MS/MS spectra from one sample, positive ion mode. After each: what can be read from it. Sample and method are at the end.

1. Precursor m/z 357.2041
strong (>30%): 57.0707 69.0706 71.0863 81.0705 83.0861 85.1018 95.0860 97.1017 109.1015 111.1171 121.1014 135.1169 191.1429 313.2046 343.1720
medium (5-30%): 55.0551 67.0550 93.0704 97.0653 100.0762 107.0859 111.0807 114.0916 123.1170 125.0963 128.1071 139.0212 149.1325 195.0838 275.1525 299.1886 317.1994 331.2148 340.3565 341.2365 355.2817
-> Low-mass fragments fit 149.1325 C11H17+, 135.1169 C10H15+, 125.0963 C8H13O+, 123.1170 C9H15+, 121.1014 C9H13+, 114.0916 C6H12NO+, 111.1171 C8H15+, 111.0807 C7H11O+, 109.1015 C8H13+, 107.0859 C8H11+, 100.0762 C5H10NO+, 97.1017 C7H13+, 97.0653 C6H9O+, 95.0860 C7H11+, 93.0704 C7H9+, 85.1018 C6H13+, 83.0861 C6H11+, 81.0705 C6H9+, 71.0863 C5H11+, 69.0706 C5H9+, 67.0550 C5H7+, 57.0707 C4H9+, 55.0551 C4H7+. No confident formula. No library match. RT = 31.9 min

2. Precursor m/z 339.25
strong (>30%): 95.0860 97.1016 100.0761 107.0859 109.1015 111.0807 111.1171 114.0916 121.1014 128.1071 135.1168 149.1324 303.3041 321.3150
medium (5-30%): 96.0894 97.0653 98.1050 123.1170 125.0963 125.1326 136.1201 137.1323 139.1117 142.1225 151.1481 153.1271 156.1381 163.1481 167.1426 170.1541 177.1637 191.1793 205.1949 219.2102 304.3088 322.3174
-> Low-mass fragments fit 135.1168 C10H15+, 128.1071 C7H14NO+, 125.1326 C9H17+, 125.0963 C8H13O+, 123.1170 C9H15+, 121.1014 C9H13+, 114.0916 C6H12NO+, 111.1171 C8H15+, 111.0807 C7H11O+, 109.1015 C8H13+, 107.0859 C8H11+, 100.0761 C5H10NO+, 97.1016 C7H13+, 97.0653 C6H9O+, 95.0860 C7H11+. No confident formula. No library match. RT = 31.9 min

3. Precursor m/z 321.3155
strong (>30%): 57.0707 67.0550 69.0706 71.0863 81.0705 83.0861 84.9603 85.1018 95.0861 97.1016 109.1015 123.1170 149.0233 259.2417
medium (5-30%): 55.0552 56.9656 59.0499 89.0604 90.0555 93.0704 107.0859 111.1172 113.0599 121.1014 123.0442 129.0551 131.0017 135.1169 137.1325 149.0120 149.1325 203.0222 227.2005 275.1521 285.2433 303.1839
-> Low-mass fragments fit 149.1325 C11H17+, 137.1325 C10H17+, 135.1169 C10H15+, 123.1170 C9H15+, 121.1014 C9H13+, 113.0599 C6H9O2+, 111.1172 C8H15+, 109.1015 C8H13+, 107.0859 C8H11+, 97.1016 C7H13+, 95.0861 C7H11+, 93.0704 C7H9+, 90.0555 C3H8NO2+, 89.0604 C4H9O2+, 85.1018 C6H13+, 83.0861 C6H11+, 81.0705 C6H9+, 71.0863 C5H11+, 69.0706 C5H9+, 67.0550 C5H7+, 59.0499 C3H7O+, 57.0707 C4H9+. Possible markers: 89.0604 (polyethylene glycol unit). No confident formula. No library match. RT = 31.9 min

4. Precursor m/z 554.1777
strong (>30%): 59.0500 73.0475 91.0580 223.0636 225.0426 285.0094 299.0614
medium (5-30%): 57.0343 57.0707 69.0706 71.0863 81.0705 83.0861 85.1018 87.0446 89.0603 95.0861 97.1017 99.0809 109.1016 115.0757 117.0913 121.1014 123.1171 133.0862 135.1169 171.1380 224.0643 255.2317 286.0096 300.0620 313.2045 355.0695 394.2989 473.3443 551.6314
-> Low-mass fragments fit 135.1169 C10H15+, 133.0862 C6H13O3+, 123.1171 C9H15+, 121.1014 C9H13+, 117.0913 C6H13O2+, 115.0757 C6H11O2+, 109.1016 C8H13+, 99.0809 C6H11O+, 97.1017 C7H13+, 95.0861 C7H11+, 89.0603 C4H9O2+, 87.0446 C4H7O2+, 85.1018 C6H13+, 83.0861 C6H11+, 81.0705 C6H9+, 71.0863 C5H11+, 69.0706 C5H9+, 59.0500 C3H7O+, 57.0707 C4H9+, 57.0343 C3H5O+. Possible markers: 89.0603 (polyethylene glycol unit). No confident formula. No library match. RT = 31.9 min

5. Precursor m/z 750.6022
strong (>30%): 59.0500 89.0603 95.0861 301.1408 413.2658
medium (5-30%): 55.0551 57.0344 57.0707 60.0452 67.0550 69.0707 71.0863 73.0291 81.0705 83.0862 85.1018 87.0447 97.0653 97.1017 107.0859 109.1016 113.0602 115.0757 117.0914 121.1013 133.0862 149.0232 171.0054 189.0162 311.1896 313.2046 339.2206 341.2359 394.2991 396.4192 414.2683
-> Low-mass fragments fit 133.0862 C6H13O3+, 121.1013 C9H13+, 117.0914 C6H13O2+, 115.0757 C6H11O2+, 113.0602 C6H9O2+, 109.1016 C8H13+, 107.0859 C8H11+, 97.1017 C7H13+, 97.0653 C6H9O+, 95.0861 C7H11+, 89.0603 C4H9O2+, 87.0447 C4H7O2+, 85.1018 C6H13+, 83.0862 C6H11+, 81.0705 C6H9+, 73.0291 C3H5O2+, 71.0863 C5H11+, 69.0707 C5H9+, 67.0550 C5H7+, 60.0452 C2H6NO+, 59.0500 C3H7O+. Possible markers: 89.0603 (polyethylene glycol unit). No confident formula. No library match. RT = 31.9 min

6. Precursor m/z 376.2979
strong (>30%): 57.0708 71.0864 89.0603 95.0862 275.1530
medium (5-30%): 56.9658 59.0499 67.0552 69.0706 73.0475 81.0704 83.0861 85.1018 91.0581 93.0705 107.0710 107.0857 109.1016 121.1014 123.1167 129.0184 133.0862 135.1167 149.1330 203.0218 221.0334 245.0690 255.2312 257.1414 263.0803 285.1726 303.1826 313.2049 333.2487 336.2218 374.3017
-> Low-mass fragments fit 149.1330 C11H17+, 135.1167 C10H15+, 133.0862 C6H13O3+, 123.1167 C9H15+, 121.1014 C9H13+, 109.1016 C8H13+, 107.0857 C8H11+, 107.0710 C4H11O3+, 95.0862 C7H11+, 93.0705 C7H9+, 89.0603 C4H9O2+, 85.1018 C6H13+, 83.0861 C6H11+, 81.0704 C6H9+, 71.0864 C5H11+, 69.0706 C5H9+, 59.0499 C3H7O+. Possible markers: 133.0862 (polyethylene glycol unit), 89.0603 (polyethylene glycol unit). No confident formula. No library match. RT = 31.9 min

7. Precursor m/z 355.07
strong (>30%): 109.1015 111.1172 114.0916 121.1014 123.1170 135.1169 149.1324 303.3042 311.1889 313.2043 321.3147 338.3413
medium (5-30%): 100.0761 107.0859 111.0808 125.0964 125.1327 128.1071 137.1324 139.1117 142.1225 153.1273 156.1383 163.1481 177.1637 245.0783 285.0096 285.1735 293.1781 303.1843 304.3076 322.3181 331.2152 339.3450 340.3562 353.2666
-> Low-mass fragments fit 137.1324 C10H17+, 135.1169 C10H15+, 128.1071 C7H14NO+, 125.1327 C9H17+, 125.0964 C8H13O+, 123.1170 C9H15+, 121.1014 C9H13+, 114.0916 C6H12NO+, 111.1172 C8H15+, 111.0808 C7H11O+, 109.1015 C8H13+, 107.0859 C8H11+, 100.0761 C5H10NO+. No confident formula. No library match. RT = 31.9 min

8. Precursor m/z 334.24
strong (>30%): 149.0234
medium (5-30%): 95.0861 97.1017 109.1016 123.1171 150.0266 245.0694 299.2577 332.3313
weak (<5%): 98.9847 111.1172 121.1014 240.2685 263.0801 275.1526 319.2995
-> Low-mass fragments fit 123.1171 C9H15+, 109.1016 C8H13+, 97.1017 C7H13+, 95.0861 C7H11+. No confident formula. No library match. RT = 31.9 min

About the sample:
Source: Theonella swinhoei
Mass spectrometer: Q Exactive
Preparation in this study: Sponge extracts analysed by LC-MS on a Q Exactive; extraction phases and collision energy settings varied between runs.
Study: Theonella swinhoei (white chemotype)
MassIVE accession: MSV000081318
